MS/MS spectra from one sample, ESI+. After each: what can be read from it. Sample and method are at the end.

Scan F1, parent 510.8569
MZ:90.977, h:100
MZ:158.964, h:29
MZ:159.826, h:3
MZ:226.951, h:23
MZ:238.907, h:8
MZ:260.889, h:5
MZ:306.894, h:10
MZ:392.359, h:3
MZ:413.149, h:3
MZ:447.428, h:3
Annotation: Reads as inorganic or metal-containing ion. Retention time: 8.3 min.

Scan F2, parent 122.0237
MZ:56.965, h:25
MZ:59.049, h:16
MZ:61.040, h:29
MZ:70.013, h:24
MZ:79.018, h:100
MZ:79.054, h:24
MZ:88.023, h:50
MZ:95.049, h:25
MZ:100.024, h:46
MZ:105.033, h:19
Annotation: Best ion formula, uncertain: C6H4NO2+. Retention time: 0.4 min.

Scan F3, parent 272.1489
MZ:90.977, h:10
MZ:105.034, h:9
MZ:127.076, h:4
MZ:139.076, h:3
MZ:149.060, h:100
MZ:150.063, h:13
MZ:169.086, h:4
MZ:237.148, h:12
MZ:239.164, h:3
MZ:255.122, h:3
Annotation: [M+NH4]+ of C13H18O5; best candidate, uncertain: 2-[2-(2-hydroxyethoxy)ethoxy]ethyl benzoate, O=C(OCCOCCOCCO)c1ccccc1. Retention time: 3.3 min.
Fragment ions: m/z 105.034 C7H5O+; m/z 149.060 C9H9O2+; m/z 169.086 C9H13O3+
Candidates for C13H18O5 [M+NH4]+, with the chance of each: 2-[2-(2-hydroxyethoxy)ethoxy]ethyl benzoate, O=C(OCCOCCOCCO)c1ccccc1 (55%); something else (45%)

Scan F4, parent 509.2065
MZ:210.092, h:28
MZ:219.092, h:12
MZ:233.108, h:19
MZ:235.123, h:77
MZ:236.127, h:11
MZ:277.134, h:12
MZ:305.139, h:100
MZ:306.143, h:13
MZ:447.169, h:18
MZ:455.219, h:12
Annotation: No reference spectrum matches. Formula: undetermined. Retention time: 3.6 min.

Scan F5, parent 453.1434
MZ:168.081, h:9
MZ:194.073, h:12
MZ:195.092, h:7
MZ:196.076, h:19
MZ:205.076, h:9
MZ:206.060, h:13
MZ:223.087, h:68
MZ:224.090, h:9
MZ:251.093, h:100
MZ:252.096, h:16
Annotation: [M+H]+ of C22H21ClN6O3; a weak lead is CCCCc1nc(Cl)c(C(=O)O)n1Cc1ccc(-c2ccc(O)cc2-c2nn[nH]n2)cc1 or something close to it. Class: Benzene and substituted derivatives. Retention time: 4.0 min.
Fragment ions: m/z 168.081 C12H10N+; m/z 194.073 C11H13ClN+; m/z 195.092 C13H11N2+; m/z 196.076 C13H10NO+; m/z 205.076 C14H9N2+; m/z 206.060 C14H8NO+; m/z 223.087 C14H11N2O+; m/z 251.093 C14H11N4O+
Candidates for C22H21ClN6O3 [M+H]+, with the chance of each: CCCCc1nc(Cl)c(C(=O)O)n1Cc1ccc(-c2ccccc2-c2nn[nH]n2)c(O)c1 (in silico) (9%); CCCCc1nc(Cl)c(C(=O)O)n1Cc1ccc(-c2ccc(O)cc2-c2nn[nH]n2)cc1 (8%); CCCCc1nc(Cl)c(C(=O)O)n1Cc1ccc(-c2cc(O)ccc2-c2nn[nH]n2)cc1 (in silico) (4%); something else (79%)

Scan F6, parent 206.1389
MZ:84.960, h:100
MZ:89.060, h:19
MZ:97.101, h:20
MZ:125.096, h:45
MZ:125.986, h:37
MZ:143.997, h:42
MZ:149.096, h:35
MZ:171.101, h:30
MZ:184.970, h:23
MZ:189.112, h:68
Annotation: Composition C9H20NO4+; not identified further. Much of the strong signal is not assigned to this ion. Retention time: 3.1 min.

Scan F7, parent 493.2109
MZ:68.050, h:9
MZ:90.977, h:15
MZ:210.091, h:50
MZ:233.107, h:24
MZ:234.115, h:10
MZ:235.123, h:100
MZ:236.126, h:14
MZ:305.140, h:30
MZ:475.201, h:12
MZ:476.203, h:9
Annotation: Best ion formula, uncertain: C26H30ClN6O2+. Retention time: 4.2 min.
Fragment ions: m/z 68.050 C4H6N+; m/z 210.091 C14H12NO+; m/z 233.107 C16H13N2+; m/z 235.123 C16H15N2+; m/z 305.140 C18H17N4O+; m/z 475.201 C26H28ClN6O+ (H2O lost)

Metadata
Organism: Homo sapiens
Mass spectrometer: Q Exactive
Sample: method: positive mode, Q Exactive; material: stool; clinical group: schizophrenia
Title: Schizophrenia and aging study
